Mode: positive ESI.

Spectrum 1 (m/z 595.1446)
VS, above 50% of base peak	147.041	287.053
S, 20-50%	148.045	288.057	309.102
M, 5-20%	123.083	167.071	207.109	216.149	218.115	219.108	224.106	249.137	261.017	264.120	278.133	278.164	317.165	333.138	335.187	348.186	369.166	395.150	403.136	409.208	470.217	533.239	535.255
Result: Composition C30H27O13+; not identified further. Some main peaks are unassigned, so the spectrum may be mixed. RT 4.0 min.

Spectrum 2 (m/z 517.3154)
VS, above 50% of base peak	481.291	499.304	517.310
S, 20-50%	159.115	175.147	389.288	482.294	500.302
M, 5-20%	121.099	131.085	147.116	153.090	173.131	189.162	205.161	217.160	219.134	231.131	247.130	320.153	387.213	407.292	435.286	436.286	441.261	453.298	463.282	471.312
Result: Neutral losses: H2O to 499.304, CH2O2 to 471.312, 3 H2O to 463.282, CH2O2 + H2O to 453.298. Formula: undetermined. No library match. RT 4.2 min.

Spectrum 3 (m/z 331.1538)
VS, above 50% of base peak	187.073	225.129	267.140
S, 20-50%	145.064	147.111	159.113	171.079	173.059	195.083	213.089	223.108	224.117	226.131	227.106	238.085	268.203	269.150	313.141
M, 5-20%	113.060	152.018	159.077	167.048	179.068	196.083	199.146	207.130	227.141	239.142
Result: Composition C19H23O5+; not identified further. This scan alone may not settle the call. Some main peaks are unassigned, so the spectrum may be mixed. RT 3.6 min.

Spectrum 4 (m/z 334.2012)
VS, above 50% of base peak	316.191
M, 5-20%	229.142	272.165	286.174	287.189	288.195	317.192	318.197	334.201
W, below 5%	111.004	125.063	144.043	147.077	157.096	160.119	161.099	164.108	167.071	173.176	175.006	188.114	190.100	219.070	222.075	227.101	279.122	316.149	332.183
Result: C19H28NO4+; most likely C19H27NO4 as [M+H]+. No structure assigned. Estimated probability 0.85. RT 3.1 min.
Possible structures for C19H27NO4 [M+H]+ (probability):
  Drotebanol, COc1ccc2c(c1OC)C13CCN(C)C(C2)C1(O)CCC(O)C3 10%
  Methiosetin, CC(O)C1C(=O)C(=C(O)C2C(C)C=CC3CCCCC32)C(=O)N1C 3%
  something else 87%
Peak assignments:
  229.142: C12H21O4+
  272.165: C17H22NO2+
  288.195: C18H26NO2+
  316.191: C19H26NO3+
  334.201: C19H28NO4+ precursor

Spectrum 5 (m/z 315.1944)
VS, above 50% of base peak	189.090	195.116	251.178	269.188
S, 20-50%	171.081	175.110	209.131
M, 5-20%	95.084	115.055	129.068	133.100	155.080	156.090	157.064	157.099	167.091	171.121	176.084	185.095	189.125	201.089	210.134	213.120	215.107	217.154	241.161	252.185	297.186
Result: Composition C20H27O3+; not identified further. Estimated probability 1.00. RT 4.4 min.
Possible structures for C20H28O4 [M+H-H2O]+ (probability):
  CC(C)(O)c1ccc2c(c1)C(O)CC1C(C)(C(=O)O)CCCC21C 21%
  something else 79%
Peak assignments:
  95.084: C7H11+
  115.055: C9H7+
  133.100: C10H13+
  157.064: C11H9O+
  171.081: C12H11O+
  185.095: C13H13O+
  189.090: C12H13O2+
  195.116: C15H15+
  209.131: C16H17+
  215.107: C14H15O2+
  251.178: C19H23+
  269.188: C19H25O+
  297.186: C20H25O2+

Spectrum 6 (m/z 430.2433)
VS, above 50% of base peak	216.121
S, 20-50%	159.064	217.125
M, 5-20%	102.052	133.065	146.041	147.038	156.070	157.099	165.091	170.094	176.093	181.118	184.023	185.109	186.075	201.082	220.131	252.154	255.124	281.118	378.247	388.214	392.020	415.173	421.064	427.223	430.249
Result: Composition C21H36NO8+; not identified further. This scan alone may not settle the call. RT 3.3 min.

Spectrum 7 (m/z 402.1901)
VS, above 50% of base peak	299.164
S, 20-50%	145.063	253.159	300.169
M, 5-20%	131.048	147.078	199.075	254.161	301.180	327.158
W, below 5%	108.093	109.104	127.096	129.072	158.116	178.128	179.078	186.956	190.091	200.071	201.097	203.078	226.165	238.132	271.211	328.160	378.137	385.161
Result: Best ion formula, uncertain: C22H28NO6+. Estimated probability 0.82. RT 4.1 min.
Peak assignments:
  199.075: C13H11O2+
  253.159: C18H21O+
  299.164: C19H23O3+
  301.180: C19H25O3+
  327.158: C20H23O4+

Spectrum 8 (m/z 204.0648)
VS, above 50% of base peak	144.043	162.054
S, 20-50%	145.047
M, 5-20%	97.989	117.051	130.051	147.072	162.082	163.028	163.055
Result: Best ion formula, uncertain: C11H10NO3+. This scan alone may not settle the call. Estimated probability 0.80. RT 2.9 min.
Peak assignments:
  144.043: C9H6NO+
  162.054: C9H8NO2+

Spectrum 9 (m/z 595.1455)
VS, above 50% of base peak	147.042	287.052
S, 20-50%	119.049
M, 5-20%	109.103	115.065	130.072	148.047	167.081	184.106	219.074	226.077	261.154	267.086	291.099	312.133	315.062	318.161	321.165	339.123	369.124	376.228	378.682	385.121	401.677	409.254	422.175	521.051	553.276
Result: Composition C30H27O13+; not identified further. This scan alone may not settle the call. RT 3.9 min.

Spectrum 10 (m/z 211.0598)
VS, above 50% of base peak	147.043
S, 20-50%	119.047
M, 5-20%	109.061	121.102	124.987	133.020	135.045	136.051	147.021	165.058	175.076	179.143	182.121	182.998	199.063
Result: Best ion formula, uncertain: C10H11O5+. The call may need more than this one scan. Some main peaks are unassigned, so the spectrum may be mixed. RT 1.1 min.

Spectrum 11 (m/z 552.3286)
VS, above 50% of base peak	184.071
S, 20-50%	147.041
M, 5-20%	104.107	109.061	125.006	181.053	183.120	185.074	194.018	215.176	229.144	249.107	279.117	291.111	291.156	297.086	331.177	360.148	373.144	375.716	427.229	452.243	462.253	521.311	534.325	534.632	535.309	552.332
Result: Composition C26H51NO9P+; not identified further. This scan alone may not settle the call. RT 4.5 min.

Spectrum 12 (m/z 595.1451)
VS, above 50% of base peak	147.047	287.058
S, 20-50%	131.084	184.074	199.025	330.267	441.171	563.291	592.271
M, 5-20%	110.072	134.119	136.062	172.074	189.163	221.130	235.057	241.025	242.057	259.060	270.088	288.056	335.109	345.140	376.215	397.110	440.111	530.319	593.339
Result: Best ion formula, uncertain: C30H27O13+. RT 4.3 min.

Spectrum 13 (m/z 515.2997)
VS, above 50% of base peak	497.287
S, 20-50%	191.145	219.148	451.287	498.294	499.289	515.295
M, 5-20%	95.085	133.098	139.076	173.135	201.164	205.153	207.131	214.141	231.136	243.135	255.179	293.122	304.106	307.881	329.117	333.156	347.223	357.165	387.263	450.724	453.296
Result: Best ion formula, uncertain: C30H43O7+. RT 4.5 min.

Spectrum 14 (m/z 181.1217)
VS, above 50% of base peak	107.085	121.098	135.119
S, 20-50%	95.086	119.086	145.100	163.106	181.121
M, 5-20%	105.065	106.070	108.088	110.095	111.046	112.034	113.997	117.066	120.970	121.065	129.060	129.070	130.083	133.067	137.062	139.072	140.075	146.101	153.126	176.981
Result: Composition C11H17O2+; not identified further. This scan alone may not settle the call. RT 4.4 min.

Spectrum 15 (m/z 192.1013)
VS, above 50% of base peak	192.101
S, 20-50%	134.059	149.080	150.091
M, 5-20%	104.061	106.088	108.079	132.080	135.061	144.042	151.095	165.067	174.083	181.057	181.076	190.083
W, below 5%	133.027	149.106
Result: Composition C11H14NO2+; not identified further. This scan alone may not settle the call. RT 2.4 min.

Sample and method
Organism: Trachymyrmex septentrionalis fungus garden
Instrument: maXis
Preparation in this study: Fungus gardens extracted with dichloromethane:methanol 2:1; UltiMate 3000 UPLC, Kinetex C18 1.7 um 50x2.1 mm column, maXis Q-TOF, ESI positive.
Material: fungus garden
Extract: dichloromethane-methanol 2:1
Latitude and longitude as deposited: 34.58 N, 78.45 W
Method: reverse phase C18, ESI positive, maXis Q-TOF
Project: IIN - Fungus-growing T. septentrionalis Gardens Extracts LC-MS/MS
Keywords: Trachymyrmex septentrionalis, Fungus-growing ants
